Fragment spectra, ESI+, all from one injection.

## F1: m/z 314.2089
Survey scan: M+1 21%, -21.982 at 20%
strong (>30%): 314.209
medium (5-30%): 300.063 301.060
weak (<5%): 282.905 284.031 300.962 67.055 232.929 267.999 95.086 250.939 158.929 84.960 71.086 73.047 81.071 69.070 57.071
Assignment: Small ions: 95.086 C7H11+, 81.071 C6H9+, 71.086 C5H11+, 69.070 C5H9+, 67.055 C5H7+, 57.071 C4H9+. No formula scored well. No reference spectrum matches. It comes off at 8.4 min. Collision energy 40.

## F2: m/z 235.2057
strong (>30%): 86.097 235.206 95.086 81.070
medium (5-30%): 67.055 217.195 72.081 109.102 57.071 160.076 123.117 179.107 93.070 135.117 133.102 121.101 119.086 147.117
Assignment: Small ions: 147.117 C11H15+, 135.117 C10H15+, 133.102 C10H13+, 123.117 C9H15+, 121.101 C9H13+, 119.086 C9H11+, 109.102 C8H13+, 95.086 C7H11+, 93.070 C7H9+, 81.070 C6H9+, 67.055 C5H7+, 57.071 C4H9+. No formula scored well. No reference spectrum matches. The spectrum may be mixed. It comes off at 8.4 min. Collision energy 40.

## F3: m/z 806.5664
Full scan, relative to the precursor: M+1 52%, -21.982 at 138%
strong (>30%): 146.982 [C2H5NaO4P+] 806.567 [C44H82NNaO8P+ (precursor)] 86.097 [C5H12N+] 623.501 747.493 [C41H73NaO8P+ loss of C3H9N]
medium (5-30%): 67.055 [C5H7+] 81.070 [C6H9+] 95.086 [C7H11+] 71.074 69.071 [C5H9+] 79.055 [C6H7+] 300.964 93.070 [C7H9+] 109.102 [C8H13+] 601.517 [C37H70NaO4+] 83.086 [C6H11+] 748.494 121.101 [C9H13+]
Assignment: Likely formula C44H82NO8P ([M+Na]+, ion C44H82NNaO8P+). Likely class: Glycerophospholipids. (p = 0.83). It comes off at 8.4 min. Collision energy 40.

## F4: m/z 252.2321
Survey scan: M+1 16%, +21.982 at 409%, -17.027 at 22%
strong (>30%): 252.232 [C16H30NO+ (precursor)] 235.206 [C16H27O+ loss of NH3] 217.195 [C16H25+ loss of H2O + NH3] 95.086 [C7H11+] 81.070 [C6H9+] 69.071 [C5H9+]
medium (5-30%): 109.102 [C8H13+] 67.055 [C5H7+] 83.086 [C6H11+] 55.055 [C4H7+] 137.132 [C10H17+] 214.034 123.117 [C9H15+] 133.101 [C10H13+] 97.102 [C7H13+] 135.117 [C10H15+] 147.117 121.101 [C9H13+]
Assignment: A weak lead: FA 16:2 amide, C16H29NO, [M+H]+. (p = 0.54). It comes off at 8.4 min. Collision energy 40.

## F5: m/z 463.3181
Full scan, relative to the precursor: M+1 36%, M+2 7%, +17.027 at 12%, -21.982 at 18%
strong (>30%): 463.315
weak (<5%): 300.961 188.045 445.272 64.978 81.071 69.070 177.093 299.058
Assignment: Reads as siloxane background ion. A better scan would help confirm this. (p = 0.93). It comes off at 8.4 min. Collision energy 40.

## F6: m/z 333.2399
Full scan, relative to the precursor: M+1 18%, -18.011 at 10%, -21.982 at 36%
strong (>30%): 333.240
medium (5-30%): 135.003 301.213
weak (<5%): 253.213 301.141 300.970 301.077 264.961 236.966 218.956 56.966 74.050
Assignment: Ion formula C19H34NaO3+; adduct and structure open. This ion alone may not settle the call. It comes off at 8.4 min. Collision energy 40.

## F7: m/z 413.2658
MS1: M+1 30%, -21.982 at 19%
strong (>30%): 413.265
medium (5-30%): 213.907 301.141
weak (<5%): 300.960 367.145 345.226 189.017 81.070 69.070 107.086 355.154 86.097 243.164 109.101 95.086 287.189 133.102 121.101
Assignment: Small ions: 133.102 C10H13+, 121.101 C9H13+, 109.101 C8H13+, 107.086 C8H11+, 95.086 C7H11+, 86.097 C5H12N+, 81.070 C6H9+, 69.070 C5H9+. No formula scored well. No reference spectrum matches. It comes off at 8.4 min. Collision energy 40.

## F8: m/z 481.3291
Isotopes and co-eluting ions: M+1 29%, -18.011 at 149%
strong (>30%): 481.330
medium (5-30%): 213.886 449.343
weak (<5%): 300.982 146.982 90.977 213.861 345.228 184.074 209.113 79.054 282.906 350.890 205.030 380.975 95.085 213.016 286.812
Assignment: Small ions: 95.085 C7H11+, 79.054 C6H7+. No formula scored well. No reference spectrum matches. It comes off at 8.4 min. Collision energy 40.

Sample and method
Source: Triticum aestivum
MS platform: Thermo Q Exactive HF-X Orbitrap
Strain: Zhengmai 7698
Method: positive polarity, C18
Material: grain
Extract: 80% methanol
Sample: cultivar: ZM7698; sample source: wheat grains
Title: Comparative untargeted metabolomics analysis the wheat grains in cultivars zhengmai 7698 and zhoumai 22
